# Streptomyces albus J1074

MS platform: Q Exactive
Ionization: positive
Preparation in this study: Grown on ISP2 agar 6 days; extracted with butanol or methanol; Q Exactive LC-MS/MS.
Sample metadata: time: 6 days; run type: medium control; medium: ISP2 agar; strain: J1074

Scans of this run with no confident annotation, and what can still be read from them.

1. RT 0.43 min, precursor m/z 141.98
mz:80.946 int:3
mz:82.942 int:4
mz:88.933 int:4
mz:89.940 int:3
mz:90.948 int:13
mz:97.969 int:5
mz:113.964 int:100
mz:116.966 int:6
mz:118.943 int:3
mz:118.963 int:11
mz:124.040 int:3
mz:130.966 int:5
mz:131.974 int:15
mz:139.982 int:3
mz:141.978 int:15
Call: Likely inorganic or metal-containing ion. (p = 0.80)

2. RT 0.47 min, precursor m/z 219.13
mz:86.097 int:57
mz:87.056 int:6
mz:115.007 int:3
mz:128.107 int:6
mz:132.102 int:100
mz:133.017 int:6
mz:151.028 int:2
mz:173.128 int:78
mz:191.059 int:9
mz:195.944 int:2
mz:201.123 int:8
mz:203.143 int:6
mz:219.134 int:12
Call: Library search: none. Formula: undetermined.

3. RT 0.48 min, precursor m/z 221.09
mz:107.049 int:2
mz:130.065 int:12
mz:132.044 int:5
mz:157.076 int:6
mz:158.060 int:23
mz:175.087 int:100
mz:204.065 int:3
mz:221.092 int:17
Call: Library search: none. Formula: undetermined.

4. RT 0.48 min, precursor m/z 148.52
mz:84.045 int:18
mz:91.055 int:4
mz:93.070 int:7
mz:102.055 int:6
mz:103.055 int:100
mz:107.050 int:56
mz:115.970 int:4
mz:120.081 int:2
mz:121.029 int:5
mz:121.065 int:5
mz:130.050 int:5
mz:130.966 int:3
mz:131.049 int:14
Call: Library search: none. Formula: undetermined.

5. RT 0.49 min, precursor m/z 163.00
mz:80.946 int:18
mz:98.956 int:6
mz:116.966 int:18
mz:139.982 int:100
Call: Likely inorganic or metal-containing ion. (p = 0.80)

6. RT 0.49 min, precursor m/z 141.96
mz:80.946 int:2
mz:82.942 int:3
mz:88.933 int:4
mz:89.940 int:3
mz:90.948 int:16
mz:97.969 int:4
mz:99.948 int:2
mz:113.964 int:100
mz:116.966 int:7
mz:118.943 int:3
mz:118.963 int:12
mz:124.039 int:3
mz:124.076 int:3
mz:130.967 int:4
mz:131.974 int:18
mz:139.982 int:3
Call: Likely inorganic or metal-containing ion. (p = 0.80)

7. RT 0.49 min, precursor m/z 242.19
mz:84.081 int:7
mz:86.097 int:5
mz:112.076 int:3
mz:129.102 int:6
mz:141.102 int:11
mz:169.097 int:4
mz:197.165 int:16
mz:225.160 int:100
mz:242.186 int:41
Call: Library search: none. Formula: undetermined. Low-mass fragments fit 86.097 C5H12N+, 84.081 C5H10N+.

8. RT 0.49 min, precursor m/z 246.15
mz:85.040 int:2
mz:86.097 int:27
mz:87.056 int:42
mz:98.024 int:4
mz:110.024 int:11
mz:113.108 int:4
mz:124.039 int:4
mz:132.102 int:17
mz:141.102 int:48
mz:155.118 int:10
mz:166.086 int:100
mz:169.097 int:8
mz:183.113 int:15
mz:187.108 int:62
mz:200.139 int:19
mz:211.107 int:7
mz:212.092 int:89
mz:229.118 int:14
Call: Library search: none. Formula: undetermined. Low-mass fragments fit 110.024 C5H4NO2+, 86.097 C5H12N+.

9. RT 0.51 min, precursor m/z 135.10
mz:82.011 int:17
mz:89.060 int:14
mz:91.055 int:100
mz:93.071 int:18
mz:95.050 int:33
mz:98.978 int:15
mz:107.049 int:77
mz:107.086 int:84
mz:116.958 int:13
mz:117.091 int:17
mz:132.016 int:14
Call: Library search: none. Formula: undetermined. Low-mass fragments fit 89.060 C4H9O2+.

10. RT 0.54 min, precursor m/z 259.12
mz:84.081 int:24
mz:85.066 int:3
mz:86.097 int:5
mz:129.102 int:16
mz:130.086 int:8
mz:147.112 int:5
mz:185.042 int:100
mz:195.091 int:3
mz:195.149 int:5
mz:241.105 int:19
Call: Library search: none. Formula: undetermined. Low-mass fragments fit 86.097 C5H12N+, 84.081 C5H10N+.

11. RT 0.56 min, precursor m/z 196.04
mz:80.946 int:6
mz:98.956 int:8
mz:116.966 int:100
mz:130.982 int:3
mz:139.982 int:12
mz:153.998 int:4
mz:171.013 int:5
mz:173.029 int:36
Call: Likely inorganic or metal-containing ion. (p = 0.80)

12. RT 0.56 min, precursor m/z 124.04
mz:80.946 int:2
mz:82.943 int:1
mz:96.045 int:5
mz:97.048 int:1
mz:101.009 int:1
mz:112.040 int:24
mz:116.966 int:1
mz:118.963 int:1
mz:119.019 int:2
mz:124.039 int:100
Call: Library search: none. Formula: undetermined. Low-mass fragments fit 96.045 C5H6NO+.

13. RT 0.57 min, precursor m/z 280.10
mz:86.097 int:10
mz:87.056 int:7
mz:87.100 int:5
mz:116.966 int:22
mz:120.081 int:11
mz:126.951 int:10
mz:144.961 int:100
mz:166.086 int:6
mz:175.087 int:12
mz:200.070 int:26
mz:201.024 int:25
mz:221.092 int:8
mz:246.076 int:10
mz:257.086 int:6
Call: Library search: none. Formula: undetermined. Low-mass fragments fit 120.081 C8H10N+, 86.097 C5H12N+.

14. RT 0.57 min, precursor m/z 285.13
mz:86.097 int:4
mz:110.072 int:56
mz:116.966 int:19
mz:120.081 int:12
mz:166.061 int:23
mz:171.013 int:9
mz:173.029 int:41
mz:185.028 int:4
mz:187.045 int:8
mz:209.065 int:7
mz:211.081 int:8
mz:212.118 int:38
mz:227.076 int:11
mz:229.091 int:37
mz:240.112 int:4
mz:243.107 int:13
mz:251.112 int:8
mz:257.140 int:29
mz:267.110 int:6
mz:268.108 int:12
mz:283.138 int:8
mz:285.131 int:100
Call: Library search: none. Formula: undetermined.

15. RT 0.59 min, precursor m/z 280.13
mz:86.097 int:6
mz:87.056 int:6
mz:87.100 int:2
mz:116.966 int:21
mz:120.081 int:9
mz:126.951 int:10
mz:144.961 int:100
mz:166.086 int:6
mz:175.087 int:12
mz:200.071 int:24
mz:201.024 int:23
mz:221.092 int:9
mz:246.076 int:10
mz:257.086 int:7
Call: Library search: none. Formula: undetermined. Low-mass fragments fit 120.081 C8H10N+, 87.056 C3H7N2O+, 86.097 C5H12N+.
